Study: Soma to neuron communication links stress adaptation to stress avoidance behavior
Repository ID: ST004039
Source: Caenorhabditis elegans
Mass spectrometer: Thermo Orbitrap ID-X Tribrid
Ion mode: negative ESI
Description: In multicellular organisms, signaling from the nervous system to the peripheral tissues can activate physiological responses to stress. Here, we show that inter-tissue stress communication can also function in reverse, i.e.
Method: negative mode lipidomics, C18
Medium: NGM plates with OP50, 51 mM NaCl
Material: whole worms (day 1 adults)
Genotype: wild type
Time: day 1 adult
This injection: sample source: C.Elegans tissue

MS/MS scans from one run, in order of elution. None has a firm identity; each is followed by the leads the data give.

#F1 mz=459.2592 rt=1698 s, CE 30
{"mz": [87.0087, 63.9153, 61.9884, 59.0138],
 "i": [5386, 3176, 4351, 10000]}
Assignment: Best ion formula, uncertain: C23H39O9-. This scan alone may not settle the call. Confidence 0.84. The spectrum may be mixed.
Assigned peaks: 87.0087 C3H3O3-; 59.0138 C2H3O2-

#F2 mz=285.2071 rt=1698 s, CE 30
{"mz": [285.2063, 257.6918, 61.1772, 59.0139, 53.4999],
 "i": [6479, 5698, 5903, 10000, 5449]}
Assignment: Composition C16H29O4-; not identified further. This scan alone may not settle the call. The spectrum may be mixed.

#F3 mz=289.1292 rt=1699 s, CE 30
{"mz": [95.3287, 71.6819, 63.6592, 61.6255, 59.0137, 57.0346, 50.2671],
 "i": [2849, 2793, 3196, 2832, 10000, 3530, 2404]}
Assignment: Best ion formula, uncertain: C13H21O7-. Some main peaks are unassigned, so the spectrum may be mixed.

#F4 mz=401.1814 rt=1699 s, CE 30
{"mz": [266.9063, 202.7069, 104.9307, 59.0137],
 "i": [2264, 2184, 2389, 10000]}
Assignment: Best ion formula, uncertain: C19H29O9-. Confidence 0.64. The spectrum may be mixed.
Assigned peaks: 59.0137 C2H3O2-

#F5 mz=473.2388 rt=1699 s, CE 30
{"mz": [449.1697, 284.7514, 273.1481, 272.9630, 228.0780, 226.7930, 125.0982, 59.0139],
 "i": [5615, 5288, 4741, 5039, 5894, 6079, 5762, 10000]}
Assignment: Best ion formula, uncertain: C23H37O10-. This ion alone may not settle the call. The spectrum may be mixed.

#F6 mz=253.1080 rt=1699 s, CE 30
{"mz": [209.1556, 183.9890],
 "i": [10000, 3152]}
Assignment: Composition C13H17O5-; not identified further. This ion alone may not settle the call. The spectrum may be mixed.

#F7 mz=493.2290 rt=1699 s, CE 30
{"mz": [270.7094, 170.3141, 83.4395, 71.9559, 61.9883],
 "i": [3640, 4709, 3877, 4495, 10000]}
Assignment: Best ion formula, uncertain: C22H37O12-. This ion alone may not settle the call. Some main peaks are unassigned, so the spectrum may be mixed. The spectrum may be mixed.

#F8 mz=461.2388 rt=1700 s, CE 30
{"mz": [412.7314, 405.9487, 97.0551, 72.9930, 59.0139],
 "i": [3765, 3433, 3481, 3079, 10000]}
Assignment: Composition C22H37O10-; not identified further. This scan alone may not settle the call. Confidence 0.93. The spectrum may be mixed.
Assigned peaks: 72.9930 C2HO3-; 59.0139 C2H3O2-

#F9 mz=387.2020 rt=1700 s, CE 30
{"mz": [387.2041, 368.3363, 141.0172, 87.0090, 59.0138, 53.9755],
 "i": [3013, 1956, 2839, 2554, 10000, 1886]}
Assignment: Best ion formula, uncertain: C19H31O8-. Confidence 0.85. The spectrum may be mixed.
Assigned peaks: 387.2041 precursor; 87.0090 C3H3O3-; 59.0138 C2H3O2-

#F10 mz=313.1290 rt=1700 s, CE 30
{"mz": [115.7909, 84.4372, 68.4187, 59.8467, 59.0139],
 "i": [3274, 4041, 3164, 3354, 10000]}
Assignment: Composition C15H21O7-; not identified further. This scan alone may not settle the call. The spectrum may be mixed.

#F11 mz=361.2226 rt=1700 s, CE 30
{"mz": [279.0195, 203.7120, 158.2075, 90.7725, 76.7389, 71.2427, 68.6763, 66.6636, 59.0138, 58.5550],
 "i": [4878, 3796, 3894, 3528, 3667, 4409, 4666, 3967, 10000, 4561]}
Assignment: Composition C18H33O7-; not identified further. Some main peaks are unassigned, so the spectrum may be mixed. The spectrum may be mixed.

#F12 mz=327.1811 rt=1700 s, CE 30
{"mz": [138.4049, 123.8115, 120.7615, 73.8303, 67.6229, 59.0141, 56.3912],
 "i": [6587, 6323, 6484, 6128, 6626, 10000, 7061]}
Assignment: Best ion formula, uncertain: C17H27O6-. This scan alone may not settle the call. Some main peaks are unassigned, so the spectrum may be mixed. The spectrum may be mixed.

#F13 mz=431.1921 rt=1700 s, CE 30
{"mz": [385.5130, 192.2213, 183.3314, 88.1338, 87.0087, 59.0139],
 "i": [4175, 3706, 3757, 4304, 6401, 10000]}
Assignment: Best ion formula, uncertain: C20H31O10-. Confidence 0.76. The spectrum may be mixed.
Assigned peaks: 87.0087 C3H3O3-; 59.0139 C2H3O2-

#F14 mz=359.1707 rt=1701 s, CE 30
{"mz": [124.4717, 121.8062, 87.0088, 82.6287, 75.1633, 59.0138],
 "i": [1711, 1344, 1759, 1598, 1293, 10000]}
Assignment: Composition C17H27O8-; not identified further. Confidence 0.97.
Assigned peaks: 87.0088 C3H3O3-; 59.0138 C2H3O2-

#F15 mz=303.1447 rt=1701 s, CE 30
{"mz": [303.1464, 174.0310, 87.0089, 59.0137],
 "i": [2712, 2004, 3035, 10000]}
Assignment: Best ion formula, uncertain: C14H23O7-. Confidence 0.59. The spectrum may be mixed.
Assigned peaks: 303.1464 precursor; 87.0089 C3H3O3-; 59.0137 C2H3O2-

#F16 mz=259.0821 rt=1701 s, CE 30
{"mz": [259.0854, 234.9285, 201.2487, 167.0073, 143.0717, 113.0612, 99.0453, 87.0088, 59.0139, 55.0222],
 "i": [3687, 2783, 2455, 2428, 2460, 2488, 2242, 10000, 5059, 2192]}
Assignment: Best ion formula, uncertain: C11H15O7-. Confidence 0.72. The spectrum may be mixed.
Assigned peaks: 143.0717 C7H11O3-; 113.0612 C6H9O2-; 99.0453 C5H7O2-; 87.0088 C3H3O3-; 59.0139 C2H3O2-
Candidates for C11H16O7 [M-H]-, with the chance of each: 13% CC(=O)OC1C(C)OC(O)(C(C)=O)C1(O)C(C)=O; 5% CC(C)CC(=O)OC1=C(O)C(C(O)CO)OC1=O; 3% methyl 4,6-diacetyloxyoxane-2-carboxylate, COC(=O)C1CC(OC(C)=O)CC(OC(C)=O)O1; 79% something else

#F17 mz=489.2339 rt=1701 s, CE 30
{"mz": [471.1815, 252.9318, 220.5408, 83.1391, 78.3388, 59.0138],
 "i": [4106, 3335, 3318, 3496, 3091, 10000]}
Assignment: Best ion formula, uncertain: C23H37O11-. This ion alone may not settle the call. Some main peaks are unassigned, so the spectrum may be mixed. The spectrum may be mixed.

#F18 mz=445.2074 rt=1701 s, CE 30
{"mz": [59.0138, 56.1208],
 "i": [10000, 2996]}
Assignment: Best ion formula, uncertain: C21H33O10-. This ion alone may not settle the call. Confidence 0.83. The spectrum may be mixed.
Assigned peaks: 59.0138 C2H3O2-

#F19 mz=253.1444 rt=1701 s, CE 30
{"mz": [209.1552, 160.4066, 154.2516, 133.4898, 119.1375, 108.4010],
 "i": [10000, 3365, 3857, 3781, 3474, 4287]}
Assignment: Composition C14H21O4-; not identified further. This scan alone may not settle the call. The spectrum may be mixed.

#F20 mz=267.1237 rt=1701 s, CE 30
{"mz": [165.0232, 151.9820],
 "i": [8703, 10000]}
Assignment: Best ion formula, uncertain: C14H19O5-. This ion alone may not settle the call. The spectrum may be mixed.

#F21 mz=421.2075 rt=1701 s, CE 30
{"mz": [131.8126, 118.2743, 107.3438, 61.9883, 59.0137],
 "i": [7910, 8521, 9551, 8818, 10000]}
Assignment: Best ion formula, uncertain: C19H33O10-. This scan alone may not settle the call. Some main peaks are unassigned, so the spectrum may be mixed. The spectrum may be mixed.

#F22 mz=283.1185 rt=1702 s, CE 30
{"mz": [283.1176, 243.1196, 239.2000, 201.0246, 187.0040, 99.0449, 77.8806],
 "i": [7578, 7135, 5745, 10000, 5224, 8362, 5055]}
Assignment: Best ion formula, uncertain: C14H19O6-. This scan alone may not settle the call. The spectrum may be mixed.

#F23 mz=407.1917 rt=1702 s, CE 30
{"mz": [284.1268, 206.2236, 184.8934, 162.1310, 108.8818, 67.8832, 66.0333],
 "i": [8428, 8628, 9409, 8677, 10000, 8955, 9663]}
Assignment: Composition C18H31O10-; not identified further. This scan alone may not settle the call. Some main peaks are unassigned, so the spectrum may be mixed.

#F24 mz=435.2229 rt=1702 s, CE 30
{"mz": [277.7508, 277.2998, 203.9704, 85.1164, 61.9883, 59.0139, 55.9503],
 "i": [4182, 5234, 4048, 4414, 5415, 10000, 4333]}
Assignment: Best ion formula, uncertain: C20H35O10-. This scan alone may not settle the call. Some main peaks are unassigned, so the spectrum may be mixed.

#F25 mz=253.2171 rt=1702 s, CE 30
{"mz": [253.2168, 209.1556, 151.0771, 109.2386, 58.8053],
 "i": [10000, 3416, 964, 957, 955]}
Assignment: C16H29O2-; most likely C16H30O2 as [M-H]-. No structure assigned. Confidence 0.97.
Assigned peaks: 253.2168 precursor; 209.1556 C13H21O2- (loss of C3H8)

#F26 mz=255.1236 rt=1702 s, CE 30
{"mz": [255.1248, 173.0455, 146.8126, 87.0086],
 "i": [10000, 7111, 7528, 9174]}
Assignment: Best ion formula, uncertain: C13H19O5-. This scan alone may not settle the call. Confidence 0.81. The spectrum may be mixed.
Assigned peaks: 255.1248 precursor; 173.0455 C7H9O5- (loss of C6H10); 87.0086 C3H3O3-

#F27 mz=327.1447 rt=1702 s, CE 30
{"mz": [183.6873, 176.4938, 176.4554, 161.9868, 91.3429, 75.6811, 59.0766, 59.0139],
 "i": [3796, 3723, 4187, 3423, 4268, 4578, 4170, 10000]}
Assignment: Best ion formula, uncertain: C16H23O7-. Some main peaks are unassigned, so the spectrum may be mixed. The spectrum may be mixed.

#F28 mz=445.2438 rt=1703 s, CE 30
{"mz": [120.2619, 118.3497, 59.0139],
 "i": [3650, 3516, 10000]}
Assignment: Best ion formula, uncertain: C22H37O9-. This scan alone may not settle the call. Confidence 0.83. The spectrum may be mixed.
Assigned peaks: 59.0139 C2H3O2-

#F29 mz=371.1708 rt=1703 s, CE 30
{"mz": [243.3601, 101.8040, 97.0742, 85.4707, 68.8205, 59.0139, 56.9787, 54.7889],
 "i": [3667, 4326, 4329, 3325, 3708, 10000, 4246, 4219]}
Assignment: Best ion formula, uncertain: C18H27O8-. Some main peaks are unassigned, so the spectrum may be mixed. The spectrum may be mixed.

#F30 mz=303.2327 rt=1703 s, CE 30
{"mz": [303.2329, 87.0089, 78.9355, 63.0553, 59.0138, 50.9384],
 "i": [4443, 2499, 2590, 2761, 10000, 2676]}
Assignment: Best ion formula, uncertain: C20H31O2-. The spectrum may be mixed.

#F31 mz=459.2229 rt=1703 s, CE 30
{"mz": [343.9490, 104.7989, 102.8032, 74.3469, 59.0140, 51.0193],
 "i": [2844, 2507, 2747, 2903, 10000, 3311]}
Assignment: Best ion formula, uncertain: C22H35O10-. Some main peaks are unassigned, so the spectrum may be mixed. The spectrum may be mixed.

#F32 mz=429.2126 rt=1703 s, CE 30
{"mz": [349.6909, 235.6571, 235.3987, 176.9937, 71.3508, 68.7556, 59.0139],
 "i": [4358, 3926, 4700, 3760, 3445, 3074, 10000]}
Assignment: Best ion formula, uncertain: C21H33O9-. This scan alone may not settle the call. Some main peaks are unassigned, so the spectrum may be mixed. The spectrum may be mixed.

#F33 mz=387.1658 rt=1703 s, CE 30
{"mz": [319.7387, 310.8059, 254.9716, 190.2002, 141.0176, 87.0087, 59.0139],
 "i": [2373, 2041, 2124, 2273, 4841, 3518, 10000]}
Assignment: Best ion formula, uncertain: C18H27O9-. This scan alone may not settle the call. The spectrum may be mixed.

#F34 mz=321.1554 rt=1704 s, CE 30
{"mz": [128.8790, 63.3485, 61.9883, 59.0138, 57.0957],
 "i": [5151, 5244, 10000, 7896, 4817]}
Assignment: Composition C14H25O8-; not identified further. This scan alone may not settle the call. Some main peaks are unassigned, so the spectrum may be mixed. The spectrum may be mixed.
